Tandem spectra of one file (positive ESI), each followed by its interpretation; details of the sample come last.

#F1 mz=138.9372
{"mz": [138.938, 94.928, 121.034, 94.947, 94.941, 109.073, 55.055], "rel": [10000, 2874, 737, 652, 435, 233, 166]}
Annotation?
Likely inorganic or metal-containing ion. Elutes at 0.5 min.

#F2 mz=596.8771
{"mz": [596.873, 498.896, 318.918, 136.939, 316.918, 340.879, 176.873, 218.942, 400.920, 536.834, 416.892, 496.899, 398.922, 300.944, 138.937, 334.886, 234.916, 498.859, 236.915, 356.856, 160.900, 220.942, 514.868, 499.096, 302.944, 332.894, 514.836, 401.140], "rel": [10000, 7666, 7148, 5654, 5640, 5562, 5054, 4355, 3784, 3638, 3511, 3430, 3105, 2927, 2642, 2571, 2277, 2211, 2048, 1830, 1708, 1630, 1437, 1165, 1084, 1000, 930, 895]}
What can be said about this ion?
Likely inorganic or metal-containing ion. Elutes at 0.5 min.

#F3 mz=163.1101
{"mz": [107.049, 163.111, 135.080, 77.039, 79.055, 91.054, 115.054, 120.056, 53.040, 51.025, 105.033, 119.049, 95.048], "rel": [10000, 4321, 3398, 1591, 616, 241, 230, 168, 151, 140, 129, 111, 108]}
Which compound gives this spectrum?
Small ions: 107.049 C7H7O+. No formula scored well. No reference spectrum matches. Elutes at 0.6 min.

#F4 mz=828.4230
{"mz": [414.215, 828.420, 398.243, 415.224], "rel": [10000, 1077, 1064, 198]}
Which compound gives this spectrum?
Ion formula probably C52H50N11+. Another ion of the same compound would help confirm this. Elutes at 0.6 min.
Assigned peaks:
m/z 414.215 C22H24N9+
m/z 828.420 precursor

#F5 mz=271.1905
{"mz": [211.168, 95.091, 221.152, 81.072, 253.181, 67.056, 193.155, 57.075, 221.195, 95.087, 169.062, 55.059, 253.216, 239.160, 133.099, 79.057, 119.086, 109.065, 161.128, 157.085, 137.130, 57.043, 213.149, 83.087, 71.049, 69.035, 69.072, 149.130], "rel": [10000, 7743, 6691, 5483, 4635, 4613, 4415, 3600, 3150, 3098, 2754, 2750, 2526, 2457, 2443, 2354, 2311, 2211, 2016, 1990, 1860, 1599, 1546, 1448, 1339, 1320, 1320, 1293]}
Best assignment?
Losses from the precursor: H2O to 253.181, C2H4O2 to 211.168. Small ions: 109.065 C7H9O+. No formula scored well. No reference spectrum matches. Elutes at 0.7 min.

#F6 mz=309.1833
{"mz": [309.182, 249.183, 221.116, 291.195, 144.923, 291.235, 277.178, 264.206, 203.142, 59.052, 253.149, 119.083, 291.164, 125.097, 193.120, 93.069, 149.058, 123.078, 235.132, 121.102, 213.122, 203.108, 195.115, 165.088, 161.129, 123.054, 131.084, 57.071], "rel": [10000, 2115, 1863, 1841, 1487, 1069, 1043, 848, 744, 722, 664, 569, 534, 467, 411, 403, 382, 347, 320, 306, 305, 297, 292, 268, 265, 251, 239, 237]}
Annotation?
Ion formula probably C16H30KO3+. Another ion of the same compound would help confirm this. Elutes at 0.8 min.

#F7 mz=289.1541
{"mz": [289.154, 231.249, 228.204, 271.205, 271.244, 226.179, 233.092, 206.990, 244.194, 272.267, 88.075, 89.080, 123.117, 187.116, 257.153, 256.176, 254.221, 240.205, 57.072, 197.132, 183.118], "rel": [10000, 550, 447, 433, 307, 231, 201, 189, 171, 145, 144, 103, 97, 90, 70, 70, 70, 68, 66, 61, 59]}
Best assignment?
Composition C12H27NaO4P+; not identified further. Another ion of the same compound would help confirm this. Elutes at 1.2 min.

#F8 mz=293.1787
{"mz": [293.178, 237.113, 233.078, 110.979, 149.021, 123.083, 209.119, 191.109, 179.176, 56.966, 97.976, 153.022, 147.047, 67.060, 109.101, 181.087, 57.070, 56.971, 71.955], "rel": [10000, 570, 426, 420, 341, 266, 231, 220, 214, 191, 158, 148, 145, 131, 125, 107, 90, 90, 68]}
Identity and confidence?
Small ions: 109.101 C8H13+, 57.070 C4H9+. No formula scored well. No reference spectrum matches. Elutes at 1.7 min.

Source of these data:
Species: Homo sapiens
Run details: time: 24 h; strain: Huh7 Lok cell line; genotype: GCKR wild type overexpression; dose: 200 uM; treatment: oleic acid; material: cells; method: QTOF positive mode; medium: delipidated serum DMEM
Title: Metabolomics Workbench ST000685 - GNPS - Lipidomics analysis for human liver cell lines
Keywords: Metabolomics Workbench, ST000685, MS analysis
